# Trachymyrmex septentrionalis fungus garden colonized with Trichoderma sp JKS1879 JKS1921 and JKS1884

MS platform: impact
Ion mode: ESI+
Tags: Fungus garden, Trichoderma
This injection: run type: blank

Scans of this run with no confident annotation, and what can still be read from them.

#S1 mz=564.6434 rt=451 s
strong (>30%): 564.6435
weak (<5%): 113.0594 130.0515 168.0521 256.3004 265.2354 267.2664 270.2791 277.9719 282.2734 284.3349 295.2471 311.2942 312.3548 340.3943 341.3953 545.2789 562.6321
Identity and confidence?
Tentative composition C39H82N+.

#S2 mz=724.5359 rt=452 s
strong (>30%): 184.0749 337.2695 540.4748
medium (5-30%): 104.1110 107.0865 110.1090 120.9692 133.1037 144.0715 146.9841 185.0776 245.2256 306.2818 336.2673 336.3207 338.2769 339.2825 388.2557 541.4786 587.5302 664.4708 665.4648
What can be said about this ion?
Neutral losses: C3H9N to 665.4648.

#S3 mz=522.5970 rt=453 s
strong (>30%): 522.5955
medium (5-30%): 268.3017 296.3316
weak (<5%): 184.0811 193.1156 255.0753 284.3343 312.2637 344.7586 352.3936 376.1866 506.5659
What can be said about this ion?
Tentative composition C36H76N+. Class: Organonitrogen compounds.
Peak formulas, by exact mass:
  522.5955 = C36H76N+ precursor
  506.5659 = C35H72N+
  352.3936 = C24H50N+
  296.3316 = C20H42N+
  284.3343 = C19H42N+
  268.3017 = C18H38N+

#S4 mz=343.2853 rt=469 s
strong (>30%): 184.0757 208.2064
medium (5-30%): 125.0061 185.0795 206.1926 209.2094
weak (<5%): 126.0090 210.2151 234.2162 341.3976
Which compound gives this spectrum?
Tentative formulas, best first: C21H35N4+ (score 0.12, explains 48%).

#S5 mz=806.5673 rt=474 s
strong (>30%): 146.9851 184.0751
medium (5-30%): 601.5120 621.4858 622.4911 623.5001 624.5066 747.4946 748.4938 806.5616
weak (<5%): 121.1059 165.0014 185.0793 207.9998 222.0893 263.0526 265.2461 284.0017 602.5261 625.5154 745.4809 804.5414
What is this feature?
Ion C46H81NO8P+, likely [M+H]+ of C46H80NO8P; structure open.
Peak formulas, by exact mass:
  748.4938 = C42H71NO8P+
  747.4946 = C43H72O8P+
  621.4858 = C34H70O7P+
  602.5261 = C35H73NO4P+
  184.0751 = C5H15NO4P+
  146.9851 = C4H4O4P+

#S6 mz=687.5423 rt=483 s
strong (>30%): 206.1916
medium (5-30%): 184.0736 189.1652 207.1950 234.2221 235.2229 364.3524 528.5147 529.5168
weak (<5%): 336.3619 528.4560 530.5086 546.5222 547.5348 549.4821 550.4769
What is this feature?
Likely the lipid PE-Cer 36:2;O2 (C38H75N2O6P, [M+H]+).
Peak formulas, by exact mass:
  528.5147 = C36H66NO+
  234.2221 = C16H28N+
  206.1916 = C14H24N+
  189.1652 = C14H21+
  184.0736 = C5H15NO4P+

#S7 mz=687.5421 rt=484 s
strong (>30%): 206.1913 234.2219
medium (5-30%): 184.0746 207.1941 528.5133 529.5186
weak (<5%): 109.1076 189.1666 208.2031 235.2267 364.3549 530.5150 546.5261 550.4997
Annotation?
Likely the lipid PE-Cer 36:2;O2 (C38H75N2O6P, [M+H]+).
Peak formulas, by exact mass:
  234.2219 = C16H28N+
  206.1913 = C14H24N+
  184.0746 = C5H15NO4P+

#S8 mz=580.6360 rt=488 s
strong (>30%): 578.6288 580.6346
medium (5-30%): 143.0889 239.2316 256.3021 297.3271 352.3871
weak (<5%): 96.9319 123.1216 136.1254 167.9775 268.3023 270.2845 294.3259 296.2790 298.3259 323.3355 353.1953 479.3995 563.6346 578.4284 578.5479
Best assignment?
Tentative formulas, best first: C39H82NO+ (score 0.19, explains 34%).

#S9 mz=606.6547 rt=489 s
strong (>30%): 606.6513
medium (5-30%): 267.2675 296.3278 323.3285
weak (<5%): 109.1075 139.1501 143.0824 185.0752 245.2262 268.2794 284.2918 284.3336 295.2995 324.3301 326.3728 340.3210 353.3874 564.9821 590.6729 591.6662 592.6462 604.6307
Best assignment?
No confident match or formula.

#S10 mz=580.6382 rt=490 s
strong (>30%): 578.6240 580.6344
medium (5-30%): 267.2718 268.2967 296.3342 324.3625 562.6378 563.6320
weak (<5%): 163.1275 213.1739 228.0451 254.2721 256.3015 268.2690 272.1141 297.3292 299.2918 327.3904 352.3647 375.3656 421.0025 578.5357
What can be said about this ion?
Tentative formulas, best first: C39H82NO+ (score 0.49, explains 43%).

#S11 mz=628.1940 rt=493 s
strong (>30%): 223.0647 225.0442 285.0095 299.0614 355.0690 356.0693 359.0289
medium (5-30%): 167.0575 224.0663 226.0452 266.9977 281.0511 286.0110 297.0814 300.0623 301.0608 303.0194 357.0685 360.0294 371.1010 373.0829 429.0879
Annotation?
Likely siloxane background ion.

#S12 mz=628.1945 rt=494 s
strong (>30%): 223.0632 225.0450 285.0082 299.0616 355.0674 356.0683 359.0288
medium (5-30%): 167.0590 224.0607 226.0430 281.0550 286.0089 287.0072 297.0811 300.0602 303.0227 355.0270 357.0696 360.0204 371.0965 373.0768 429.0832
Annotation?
Likely siloxane background ion.

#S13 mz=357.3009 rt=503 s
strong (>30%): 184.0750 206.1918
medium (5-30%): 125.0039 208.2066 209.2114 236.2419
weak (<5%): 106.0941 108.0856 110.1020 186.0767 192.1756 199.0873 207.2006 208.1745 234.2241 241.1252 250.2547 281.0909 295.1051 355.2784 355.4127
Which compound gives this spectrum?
Tentative formulas, best first: C22H37N4+ (score 0.31, explains 52%).

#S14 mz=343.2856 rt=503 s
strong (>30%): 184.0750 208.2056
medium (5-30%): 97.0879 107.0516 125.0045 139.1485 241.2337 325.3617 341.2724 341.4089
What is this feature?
Tentative formulas, best first: C21H35N4+ (score 0.22, explains 66%).

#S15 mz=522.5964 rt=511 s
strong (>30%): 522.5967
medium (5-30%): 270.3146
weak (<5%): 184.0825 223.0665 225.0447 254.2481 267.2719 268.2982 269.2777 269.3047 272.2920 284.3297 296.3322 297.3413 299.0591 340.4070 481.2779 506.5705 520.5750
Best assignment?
Composition C36H76N+; not identified further.
